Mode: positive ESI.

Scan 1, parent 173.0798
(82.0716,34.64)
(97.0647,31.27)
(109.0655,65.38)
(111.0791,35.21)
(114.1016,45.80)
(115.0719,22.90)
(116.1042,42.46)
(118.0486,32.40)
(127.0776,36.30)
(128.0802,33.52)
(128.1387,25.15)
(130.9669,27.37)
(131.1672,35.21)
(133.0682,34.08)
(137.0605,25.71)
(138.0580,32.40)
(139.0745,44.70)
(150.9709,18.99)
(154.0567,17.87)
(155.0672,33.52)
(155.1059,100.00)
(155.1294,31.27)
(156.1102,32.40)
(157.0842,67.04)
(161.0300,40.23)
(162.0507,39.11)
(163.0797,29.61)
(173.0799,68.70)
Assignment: Best ion formula, uncertain: C8H13O4+. This scan alone may not settle the call. Much of the strong signal is not assigned to this ion. Eluted at 1.5 min.

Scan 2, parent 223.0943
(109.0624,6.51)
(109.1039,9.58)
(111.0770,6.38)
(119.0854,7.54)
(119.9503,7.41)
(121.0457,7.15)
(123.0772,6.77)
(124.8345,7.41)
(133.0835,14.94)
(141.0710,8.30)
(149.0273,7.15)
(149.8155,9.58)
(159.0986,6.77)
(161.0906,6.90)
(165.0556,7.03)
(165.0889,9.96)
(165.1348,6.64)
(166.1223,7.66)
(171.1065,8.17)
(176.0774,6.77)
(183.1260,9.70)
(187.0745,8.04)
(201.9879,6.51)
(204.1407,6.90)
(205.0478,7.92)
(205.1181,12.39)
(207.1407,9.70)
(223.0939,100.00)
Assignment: Best ion formula, uncertain: C10H16NaO4+. This scan alone may not settle the call. Eluted at 1.9 min.

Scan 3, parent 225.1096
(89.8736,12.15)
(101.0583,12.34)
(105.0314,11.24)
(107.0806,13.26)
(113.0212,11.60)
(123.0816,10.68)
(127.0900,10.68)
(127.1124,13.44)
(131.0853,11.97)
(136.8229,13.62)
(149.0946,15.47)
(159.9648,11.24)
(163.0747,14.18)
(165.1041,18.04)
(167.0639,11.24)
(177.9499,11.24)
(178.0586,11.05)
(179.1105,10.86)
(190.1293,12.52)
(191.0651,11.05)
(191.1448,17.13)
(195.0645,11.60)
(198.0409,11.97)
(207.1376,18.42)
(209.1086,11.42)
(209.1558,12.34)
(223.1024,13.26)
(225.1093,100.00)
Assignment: Best ion formula, uncertain: C10H18NaO4+. The call may need more than this one scan. Eluted at 2.0 min.

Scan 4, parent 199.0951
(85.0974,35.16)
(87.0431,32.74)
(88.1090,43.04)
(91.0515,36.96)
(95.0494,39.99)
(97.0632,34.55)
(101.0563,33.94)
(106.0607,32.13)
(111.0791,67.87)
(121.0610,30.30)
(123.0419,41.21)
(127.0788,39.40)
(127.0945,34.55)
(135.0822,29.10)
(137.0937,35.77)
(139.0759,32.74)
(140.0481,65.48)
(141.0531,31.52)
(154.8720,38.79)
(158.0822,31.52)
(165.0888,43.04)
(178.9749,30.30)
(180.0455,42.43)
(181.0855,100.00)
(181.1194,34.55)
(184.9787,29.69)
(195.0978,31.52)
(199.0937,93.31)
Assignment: Fragments with one fitting formula: 95.0494 C6H7O+, 87.0431 C4H7O2+. Eluted at 1.6 min.

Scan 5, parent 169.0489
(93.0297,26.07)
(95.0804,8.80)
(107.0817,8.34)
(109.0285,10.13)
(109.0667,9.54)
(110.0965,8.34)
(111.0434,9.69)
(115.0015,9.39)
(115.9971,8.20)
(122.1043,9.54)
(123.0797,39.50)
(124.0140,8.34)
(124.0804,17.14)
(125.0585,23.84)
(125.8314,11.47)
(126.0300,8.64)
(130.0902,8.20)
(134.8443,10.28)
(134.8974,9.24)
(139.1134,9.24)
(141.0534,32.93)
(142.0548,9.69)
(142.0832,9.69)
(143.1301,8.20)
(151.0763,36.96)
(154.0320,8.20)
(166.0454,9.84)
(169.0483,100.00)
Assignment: Ion formula C8H9O4+; adduct and structure open. This scan alone may not settle the call. Eluted at 2.0 min.

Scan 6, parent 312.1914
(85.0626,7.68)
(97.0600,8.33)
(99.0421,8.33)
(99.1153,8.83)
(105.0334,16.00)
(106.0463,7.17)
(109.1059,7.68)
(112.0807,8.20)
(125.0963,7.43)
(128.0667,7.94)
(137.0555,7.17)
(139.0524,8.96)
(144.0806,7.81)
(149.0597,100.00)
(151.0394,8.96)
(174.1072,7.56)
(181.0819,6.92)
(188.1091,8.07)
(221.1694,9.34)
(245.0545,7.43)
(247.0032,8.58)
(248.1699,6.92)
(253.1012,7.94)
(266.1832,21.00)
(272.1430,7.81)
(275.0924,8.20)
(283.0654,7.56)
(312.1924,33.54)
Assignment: Formula candidates: C15H26N3O4+ 0.14. Losses from the precursor: CH2O2 to 266.1832. Fragments with one fitting formula: 144.0806 C10H10N+, 125.0963 C8H13O+. Eluted at 1.8 min.

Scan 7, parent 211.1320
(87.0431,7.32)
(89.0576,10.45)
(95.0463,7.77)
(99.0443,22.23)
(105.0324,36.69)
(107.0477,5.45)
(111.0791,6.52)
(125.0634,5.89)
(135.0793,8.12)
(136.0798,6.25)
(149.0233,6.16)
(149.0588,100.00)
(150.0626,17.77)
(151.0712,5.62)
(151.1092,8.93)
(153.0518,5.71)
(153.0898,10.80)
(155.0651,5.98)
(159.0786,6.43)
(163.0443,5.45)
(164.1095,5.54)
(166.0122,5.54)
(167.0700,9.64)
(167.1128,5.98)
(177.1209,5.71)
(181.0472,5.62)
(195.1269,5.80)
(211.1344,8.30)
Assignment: Ion formula C12H19O3+; adduct and structure open. This scan alone may not settle the call. Eluted at 2.1 min.

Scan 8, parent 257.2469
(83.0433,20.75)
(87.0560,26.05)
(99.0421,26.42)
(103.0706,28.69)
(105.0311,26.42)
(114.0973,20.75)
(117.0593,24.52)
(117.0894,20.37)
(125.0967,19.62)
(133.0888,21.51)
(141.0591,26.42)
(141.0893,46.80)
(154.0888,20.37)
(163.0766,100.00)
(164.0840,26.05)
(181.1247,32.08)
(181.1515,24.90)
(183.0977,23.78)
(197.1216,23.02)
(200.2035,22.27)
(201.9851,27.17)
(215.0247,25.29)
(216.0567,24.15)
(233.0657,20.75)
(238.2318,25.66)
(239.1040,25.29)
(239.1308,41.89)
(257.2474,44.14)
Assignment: Best ion formula, uncertain: C16H33O2+. This scan alone may not settle the call. Much of the strong signal is not assigned to this ion. Eluted at 1.6 min.

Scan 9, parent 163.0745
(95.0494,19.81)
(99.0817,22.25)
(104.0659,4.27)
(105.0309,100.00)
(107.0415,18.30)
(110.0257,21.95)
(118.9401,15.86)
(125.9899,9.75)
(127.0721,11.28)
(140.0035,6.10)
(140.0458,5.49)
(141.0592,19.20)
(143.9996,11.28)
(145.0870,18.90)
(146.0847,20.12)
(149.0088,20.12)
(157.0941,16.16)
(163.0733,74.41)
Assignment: Ion formula C10H11O2+; adduct and structure open. This scan alone may not settle the call. Much of the strong signal is not assigned to this ion. Eluted at 1.5 min.

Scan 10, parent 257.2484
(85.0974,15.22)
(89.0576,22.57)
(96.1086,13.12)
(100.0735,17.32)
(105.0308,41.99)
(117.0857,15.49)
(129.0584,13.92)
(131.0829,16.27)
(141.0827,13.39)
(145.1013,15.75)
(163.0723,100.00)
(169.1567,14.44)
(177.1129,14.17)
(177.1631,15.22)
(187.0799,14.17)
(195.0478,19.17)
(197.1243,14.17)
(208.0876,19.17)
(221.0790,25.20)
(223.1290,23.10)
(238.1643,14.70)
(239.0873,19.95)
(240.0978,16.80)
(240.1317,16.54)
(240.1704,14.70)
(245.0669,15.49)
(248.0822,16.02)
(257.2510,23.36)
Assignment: Best ion formula, uncertain: C16H33O2+. This scan alone may not settle the call. Much of the strong signal is not assigned to this ion. Eluted at 1.7 min.

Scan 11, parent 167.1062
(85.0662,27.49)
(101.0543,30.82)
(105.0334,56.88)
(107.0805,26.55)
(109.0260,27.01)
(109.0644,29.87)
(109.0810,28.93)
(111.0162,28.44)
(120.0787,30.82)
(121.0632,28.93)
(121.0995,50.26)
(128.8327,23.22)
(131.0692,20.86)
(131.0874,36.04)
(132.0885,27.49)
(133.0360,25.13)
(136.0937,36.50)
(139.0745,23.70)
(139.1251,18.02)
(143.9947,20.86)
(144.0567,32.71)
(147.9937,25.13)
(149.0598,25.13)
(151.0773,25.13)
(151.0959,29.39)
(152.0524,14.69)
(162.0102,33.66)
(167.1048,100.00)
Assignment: Assigned ions: 139.0745 C8H11O2+, 109.0644 C7H9O+, 105.0334 C7H5O+. Best ion formula, uncertain: C10H15O2+. Much of the strong signal is not assigned to this ion. Eluted at 1.8 min.

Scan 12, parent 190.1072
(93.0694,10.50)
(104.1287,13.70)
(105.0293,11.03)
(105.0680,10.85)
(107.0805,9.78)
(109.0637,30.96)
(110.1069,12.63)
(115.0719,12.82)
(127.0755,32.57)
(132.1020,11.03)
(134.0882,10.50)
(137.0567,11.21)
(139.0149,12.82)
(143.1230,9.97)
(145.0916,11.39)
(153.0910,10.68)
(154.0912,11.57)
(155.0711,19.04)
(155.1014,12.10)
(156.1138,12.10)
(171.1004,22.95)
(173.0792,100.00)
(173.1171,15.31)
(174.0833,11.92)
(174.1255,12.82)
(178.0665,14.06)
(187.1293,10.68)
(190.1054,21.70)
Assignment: Peaks explained: 173.0792 C8H13O4+, 127.0755 C7H11O2+, 109.0637 C7H9O+. Best ion formula, uncertain: C8H16NO4+. Eluted at 1.8 min.

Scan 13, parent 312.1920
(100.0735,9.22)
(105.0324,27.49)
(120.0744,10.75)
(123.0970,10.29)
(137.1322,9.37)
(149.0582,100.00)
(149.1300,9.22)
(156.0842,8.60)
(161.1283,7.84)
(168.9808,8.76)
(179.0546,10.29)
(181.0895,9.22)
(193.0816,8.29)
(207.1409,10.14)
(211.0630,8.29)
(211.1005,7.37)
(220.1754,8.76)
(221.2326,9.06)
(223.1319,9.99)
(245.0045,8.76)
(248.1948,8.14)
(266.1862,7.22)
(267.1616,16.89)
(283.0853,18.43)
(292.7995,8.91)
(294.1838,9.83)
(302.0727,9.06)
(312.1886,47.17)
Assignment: Assigned ions: 223.1319 C13H19O3+, 149.0582 C9H9O2+, 137.1322 C10H17+, 105.0324 C7H5O+. Best ion formula, uncertain: C15H26N3O4+. Eluted at 1.7 min.

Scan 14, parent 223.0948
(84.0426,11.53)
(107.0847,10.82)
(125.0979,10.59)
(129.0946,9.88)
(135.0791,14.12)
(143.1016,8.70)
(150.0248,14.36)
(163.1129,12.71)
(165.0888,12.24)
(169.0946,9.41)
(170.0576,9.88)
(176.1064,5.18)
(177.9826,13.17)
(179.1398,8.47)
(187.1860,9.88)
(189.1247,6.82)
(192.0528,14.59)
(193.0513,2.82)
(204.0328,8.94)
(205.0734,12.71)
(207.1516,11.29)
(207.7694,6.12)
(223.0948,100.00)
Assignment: Best ion formula, uncertain: C10H16NaO4+. This scan alone may not settle the call. Eluted at 1.6 min.

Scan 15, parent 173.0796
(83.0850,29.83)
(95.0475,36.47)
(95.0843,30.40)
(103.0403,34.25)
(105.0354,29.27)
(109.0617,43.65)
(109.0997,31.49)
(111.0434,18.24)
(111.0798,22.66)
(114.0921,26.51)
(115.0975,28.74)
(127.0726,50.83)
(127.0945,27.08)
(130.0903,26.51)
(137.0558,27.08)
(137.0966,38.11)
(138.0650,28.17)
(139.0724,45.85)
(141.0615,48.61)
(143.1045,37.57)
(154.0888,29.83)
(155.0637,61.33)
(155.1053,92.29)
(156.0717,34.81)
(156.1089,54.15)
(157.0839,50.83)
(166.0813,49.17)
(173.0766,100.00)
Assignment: Losses from the precursor: CH2O2 to 127.0726. Fragments with one fitting formula: 95.0843 C7H11+, 83.0850 C6H11+. Eluted at 1.6 min.

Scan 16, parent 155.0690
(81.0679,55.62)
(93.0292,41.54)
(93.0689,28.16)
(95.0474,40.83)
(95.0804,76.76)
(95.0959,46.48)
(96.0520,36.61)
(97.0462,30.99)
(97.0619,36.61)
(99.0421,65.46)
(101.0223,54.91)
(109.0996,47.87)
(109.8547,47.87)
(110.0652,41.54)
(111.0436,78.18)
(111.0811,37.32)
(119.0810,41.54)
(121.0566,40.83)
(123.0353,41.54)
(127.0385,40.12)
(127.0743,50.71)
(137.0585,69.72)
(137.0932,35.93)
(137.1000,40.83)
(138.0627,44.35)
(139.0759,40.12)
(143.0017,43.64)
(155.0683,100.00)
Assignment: Losses from the precursor: H2O to 137.0585, CO to 127.0743, C2H4O2 to 95.0474, C2H2O3 to 81.0679. Fragments with one fitting formula: 101.0223 C4H5O3+, 93.0689 C7H9+. Eluted at 1.8 min.

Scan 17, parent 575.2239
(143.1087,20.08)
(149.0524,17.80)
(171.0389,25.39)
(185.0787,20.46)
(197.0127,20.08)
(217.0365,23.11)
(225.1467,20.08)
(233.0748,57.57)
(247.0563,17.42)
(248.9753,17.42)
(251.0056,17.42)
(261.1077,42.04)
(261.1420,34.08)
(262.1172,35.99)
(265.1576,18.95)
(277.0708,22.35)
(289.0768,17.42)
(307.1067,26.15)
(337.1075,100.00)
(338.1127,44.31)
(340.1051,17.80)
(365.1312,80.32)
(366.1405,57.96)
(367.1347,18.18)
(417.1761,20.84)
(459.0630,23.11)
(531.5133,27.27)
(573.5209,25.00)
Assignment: Best ion formula, uncertain: C31H36NaO9+. This scan alone may not settle the call. Much of the strong signal is not assigned to this ion. Eluted at 1.6 min.

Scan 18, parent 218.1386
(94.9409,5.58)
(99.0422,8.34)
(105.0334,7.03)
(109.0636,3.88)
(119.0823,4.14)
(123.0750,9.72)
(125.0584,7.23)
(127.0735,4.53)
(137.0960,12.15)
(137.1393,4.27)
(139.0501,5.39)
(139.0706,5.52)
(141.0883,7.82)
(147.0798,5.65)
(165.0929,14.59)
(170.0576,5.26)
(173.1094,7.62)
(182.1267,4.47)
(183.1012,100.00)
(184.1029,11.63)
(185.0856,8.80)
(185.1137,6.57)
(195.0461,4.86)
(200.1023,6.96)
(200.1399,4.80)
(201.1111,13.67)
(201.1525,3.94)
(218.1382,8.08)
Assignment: Ion C10H20NO4+, likely [M+NH4]+ of C10H16O4; structure open. This scan alone may not settle the call. Eluted at 1.9 min.
Chance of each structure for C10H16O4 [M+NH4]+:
6,9-dioxo-decanoic acid, CC(=O)CCC(=O)CCCCC(=O)O (6%)
2-[1-(carboxymethyl)cyclohexyl]acetic acid, O=C(O)CC1(CC(=O)O)CCCCC1 (4%)
CC12CCC3(C)C(C)(OOC3(C)O1)O2 (3%)
none of these (87%)

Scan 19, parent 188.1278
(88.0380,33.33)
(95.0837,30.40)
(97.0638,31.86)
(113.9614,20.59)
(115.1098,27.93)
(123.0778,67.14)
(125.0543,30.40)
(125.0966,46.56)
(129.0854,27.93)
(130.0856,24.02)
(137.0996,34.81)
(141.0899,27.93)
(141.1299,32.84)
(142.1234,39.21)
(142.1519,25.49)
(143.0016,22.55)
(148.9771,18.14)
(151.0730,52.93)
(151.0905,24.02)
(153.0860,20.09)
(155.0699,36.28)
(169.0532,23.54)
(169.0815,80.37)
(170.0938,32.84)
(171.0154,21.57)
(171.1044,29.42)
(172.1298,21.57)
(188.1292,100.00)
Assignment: Losses from the precursor: C3H9NO2 to 97.0638. Fragments with one fitting formula: 125.0966 C8H13O+, 88.0380 C3H6NO2+. Eluted at 1.9 min.

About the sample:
Source: Homo sapiens
Instrument: maXis
Study design: Surface skin metabolomics of surfers sampled at different body sites, plus a surfboard sample. Volunteers were each swabbed at nine body sites. The design allows comparison of body sites.
Preparation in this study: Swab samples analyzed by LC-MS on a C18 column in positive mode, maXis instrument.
This injection: method: C18 column, positive mode, maXis; material: skin swab, ear
Dataset: Surferbiome London
Keywords: surferbiome, american gut
MassIVE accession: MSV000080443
